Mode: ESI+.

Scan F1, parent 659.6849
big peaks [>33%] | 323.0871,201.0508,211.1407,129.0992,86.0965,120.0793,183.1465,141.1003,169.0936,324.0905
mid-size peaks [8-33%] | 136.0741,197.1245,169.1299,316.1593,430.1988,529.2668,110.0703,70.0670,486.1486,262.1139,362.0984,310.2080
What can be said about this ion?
Low-mass fragments fit 86.0965 C5H12N+. Formula: undetermined. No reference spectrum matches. RT 220 s.

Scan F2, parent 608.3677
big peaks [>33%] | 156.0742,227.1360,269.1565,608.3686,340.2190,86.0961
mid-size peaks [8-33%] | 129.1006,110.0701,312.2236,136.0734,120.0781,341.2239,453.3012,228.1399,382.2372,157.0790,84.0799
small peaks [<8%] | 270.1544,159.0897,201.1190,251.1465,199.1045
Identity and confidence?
Low-mass fragments fit 86.0961 C5H12N+, 84.0799 C5H10N+. Formula: undetermined. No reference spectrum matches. RT 223 s.

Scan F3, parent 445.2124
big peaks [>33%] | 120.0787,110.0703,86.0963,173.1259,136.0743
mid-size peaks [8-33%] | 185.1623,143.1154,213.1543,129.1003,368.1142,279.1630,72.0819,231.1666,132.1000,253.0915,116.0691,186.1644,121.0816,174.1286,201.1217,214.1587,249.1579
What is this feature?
Low-mass fragments fit 86.0963 C5H12N+. Formula: undetermined. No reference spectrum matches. RT 216 s.

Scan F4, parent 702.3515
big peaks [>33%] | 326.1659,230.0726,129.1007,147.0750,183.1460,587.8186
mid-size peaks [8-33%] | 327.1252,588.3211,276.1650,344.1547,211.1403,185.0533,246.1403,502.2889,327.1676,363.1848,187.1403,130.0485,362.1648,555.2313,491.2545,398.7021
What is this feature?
Formula: undetermined. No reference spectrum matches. RT 217 s.

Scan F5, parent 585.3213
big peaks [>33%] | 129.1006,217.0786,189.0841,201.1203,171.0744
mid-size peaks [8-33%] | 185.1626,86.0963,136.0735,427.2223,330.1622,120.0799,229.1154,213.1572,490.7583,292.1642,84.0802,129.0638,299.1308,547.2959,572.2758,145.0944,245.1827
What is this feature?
Low-mass fragments fit 86.0963 C5H12N+, 84.0802 C5H10N+. Formula: undetermined. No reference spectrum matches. RT 222 s.

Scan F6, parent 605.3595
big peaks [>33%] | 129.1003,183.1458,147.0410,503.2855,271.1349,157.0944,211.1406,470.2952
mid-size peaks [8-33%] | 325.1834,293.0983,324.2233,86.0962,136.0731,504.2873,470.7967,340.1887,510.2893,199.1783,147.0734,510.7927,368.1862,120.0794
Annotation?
Low-mass fragments fit 86.0962 C5H12N+. Formula: undetermined. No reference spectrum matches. RT 214 s.

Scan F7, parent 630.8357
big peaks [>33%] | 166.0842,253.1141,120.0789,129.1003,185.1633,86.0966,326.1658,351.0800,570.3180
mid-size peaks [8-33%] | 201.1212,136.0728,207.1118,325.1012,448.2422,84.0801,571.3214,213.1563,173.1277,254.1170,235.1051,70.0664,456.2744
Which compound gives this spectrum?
Low-mass fragments fit 86.0966 C5H12N+, 84.0801 C5H10N+. Formula: undetermined. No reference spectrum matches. RT 233 s.

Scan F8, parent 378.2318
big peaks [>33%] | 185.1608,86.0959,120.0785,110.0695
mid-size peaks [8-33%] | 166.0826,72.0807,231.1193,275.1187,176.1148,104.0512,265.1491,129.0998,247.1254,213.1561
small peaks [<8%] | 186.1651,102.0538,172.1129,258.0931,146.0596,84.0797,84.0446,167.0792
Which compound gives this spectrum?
Low-mass fragments fit 172.1129 C12H14N+, 86.0959 C5H12N+, 84.0446 C4H6NO+, 72.0807 C4H10N+. Formula: undetermined. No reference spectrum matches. RT 208 s.

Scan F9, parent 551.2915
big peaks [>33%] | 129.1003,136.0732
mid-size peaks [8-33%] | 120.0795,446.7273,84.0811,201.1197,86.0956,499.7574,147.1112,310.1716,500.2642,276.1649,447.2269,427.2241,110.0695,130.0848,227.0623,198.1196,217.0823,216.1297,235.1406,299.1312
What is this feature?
Low-mass fragments fit 86.0956 C5H12N+, 84.0811 C5H10N+. Formula: undetermined. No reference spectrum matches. RT 224 s.

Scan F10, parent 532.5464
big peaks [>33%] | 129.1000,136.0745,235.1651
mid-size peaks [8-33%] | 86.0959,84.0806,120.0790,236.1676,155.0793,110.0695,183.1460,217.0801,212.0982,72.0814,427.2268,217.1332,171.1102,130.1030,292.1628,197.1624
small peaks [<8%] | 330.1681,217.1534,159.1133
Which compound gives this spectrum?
Low-mass fragments fit 86.0959 C5H12N+, 84.0806 C5H10N+, 72.0814 C4H10N+. Formula: undetermined. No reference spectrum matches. RT 221 s.

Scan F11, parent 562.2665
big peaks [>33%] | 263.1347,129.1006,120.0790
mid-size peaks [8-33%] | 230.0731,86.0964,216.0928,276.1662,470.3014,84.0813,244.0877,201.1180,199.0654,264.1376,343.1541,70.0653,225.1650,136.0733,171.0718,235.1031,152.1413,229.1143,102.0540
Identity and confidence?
Low-mass fragments fit 102.0540 C4H8NO2+, 86.0964 C5H12N+, 84.0813 C5H10N+, 70.0653 C4H8N+. Formula: undetermined. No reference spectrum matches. RT 228 s.

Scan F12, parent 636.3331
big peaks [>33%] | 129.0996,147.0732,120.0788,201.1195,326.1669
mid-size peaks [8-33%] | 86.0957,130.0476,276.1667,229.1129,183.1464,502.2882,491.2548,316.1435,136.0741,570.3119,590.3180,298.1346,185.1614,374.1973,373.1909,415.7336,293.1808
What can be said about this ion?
Low-mass fragments fit 86.0957 C5H12N+. Formula: undetermined. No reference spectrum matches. RT 209 s.

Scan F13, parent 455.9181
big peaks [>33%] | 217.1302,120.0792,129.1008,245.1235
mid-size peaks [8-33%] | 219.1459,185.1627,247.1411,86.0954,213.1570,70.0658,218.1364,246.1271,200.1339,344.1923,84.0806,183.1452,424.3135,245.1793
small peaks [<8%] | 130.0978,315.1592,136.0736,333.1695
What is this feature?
Low-mass fragments fit 84.0806 C5H10N+, 70.0658 C4H8N+. Formula: undetermined. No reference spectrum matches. RT 229 s.

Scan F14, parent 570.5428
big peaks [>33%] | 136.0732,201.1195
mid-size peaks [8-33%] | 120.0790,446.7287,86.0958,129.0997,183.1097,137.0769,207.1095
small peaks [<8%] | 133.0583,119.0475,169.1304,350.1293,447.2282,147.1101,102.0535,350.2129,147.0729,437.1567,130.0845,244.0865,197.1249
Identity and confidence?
Low-mass fragments fit 86.0958 C5H12N+. Formula: undetermined. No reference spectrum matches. RT 213 s.

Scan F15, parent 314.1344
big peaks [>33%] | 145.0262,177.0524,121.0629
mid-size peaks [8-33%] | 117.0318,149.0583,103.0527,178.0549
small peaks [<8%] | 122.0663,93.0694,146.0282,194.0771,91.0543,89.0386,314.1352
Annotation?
Low-mass fragments fit 93.0694 C7H9+. Tentative formulas, best first: C13H20N3O6+ 0.56. Top candidate: [M+H]+ of C13H19N3O6. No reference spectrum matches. RT 237 s.

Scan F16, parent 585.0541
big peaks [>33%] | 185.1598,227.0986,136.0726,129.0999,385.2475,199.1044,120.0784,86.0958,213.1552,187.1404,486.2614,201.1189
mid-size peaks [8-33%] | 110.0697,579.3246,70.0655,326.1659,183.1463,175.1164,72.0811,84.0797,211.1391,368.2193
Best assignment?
Low-mass fragments fit 86.0958 C5H12N+, 72.0811 C4H10N+, 70.0655 C4H8N+. Formula: undetermined. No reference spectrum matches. RT 208 s.

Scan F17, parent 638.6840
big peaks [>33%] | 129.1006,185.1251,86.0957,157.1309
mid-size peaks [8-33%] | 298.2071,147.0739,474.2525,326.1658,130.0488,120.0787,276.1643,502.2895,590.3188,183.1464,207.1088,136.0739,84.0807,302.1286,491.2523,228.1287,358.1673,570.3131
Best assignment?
Low-mass fragments fit 86.0957 C5H12N+, 84.0807 C5H10N+. Formula: undetermined. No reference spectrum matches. RT 220 s.

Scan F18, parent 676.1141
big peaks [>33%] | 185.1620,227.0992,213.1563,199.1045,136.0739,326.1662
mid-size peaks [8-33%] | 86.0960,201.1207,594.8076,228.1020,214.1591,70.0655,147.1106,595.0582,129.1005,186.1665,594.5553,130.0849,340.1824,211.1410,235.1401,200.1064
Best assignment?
Low-mass fragments fit 86.0960 C5H12N+, 70.0655 C4H8N+. Formula: undetermined. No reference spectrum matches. RT 235 s.

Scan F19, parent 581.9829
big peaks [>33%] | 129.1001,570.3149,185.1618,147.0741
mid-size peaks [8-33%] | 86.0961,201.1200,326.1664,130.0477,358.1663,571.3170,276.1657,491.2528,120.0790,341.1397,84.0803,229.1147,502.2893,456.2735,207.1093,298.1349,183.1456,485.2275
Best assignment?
Low-mass fragments fit 86.0961 C5H12N+, 84.0803 C5H10N+. Formula: undetermined. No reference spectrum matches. RT 210 s.

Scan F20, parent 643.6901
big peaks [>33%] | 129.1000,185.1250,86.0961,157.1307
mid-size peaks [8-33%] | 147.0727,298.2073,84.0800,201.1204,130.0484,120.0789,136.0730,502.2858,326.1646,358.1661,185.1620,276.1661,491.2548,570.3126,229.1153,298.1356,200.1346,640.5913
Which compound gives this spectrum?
Low-mass fragments fit 86.0961 C5H12N+, 84.0800 C5H10N+. Formula: undetermined. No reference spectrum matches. RT 227 s.

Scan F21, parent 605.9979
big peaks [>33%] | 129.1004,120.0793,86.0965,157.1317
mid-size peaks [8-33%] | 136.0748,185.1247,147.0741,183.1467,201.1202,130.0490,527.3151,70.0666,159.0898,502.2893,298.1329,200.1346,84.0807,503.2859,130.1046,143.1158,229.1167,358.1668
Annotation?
Low-mass fragments fit 130.0490 C5H8NO3+, 86.0965 C5H12N+, 84.0807 C5H10N+. Formula: undetermined. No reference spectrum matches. RT 216 s.

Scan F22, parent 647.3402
big peaks [>33%] | 129.1001,120.0796
mid-size peaks [8-33%] | 86.0964 [C5H12N+],84.0803 [C5H10N+],136.0730,647.3351 [C31H47N6O9+ (precursor)],104.0514,217.1327 [C13H17N2O+],229.1142 [C5H17N4O6+],244.1267 [C8H16N6O3+•],263.1377,147.0737,386.2032 [C16H28N5O6+],156.0761 [C6H10N3O2+],173.1291 [C8H17N2O2+],159.0747,201.1192,644.3446,408.1884 [C18H26N5O6+],318.1045 [C10H16N5O7+],645.3644,70.0668
What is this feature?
Ion formula probably C31H47N6O9+. This spectrum alone may not be enough to confirm it. RT 234 s.

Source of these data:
Organism or sample type: Solanum tuberosum
Acquired on: maXis
Study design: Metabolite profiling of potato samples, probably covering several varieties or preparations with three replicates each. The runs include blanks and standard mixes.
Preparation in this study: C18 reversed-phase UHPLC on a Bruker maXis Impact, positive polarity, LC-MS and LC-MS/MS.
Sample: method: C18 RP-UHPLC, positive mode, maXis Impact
Study: Food potato 2018
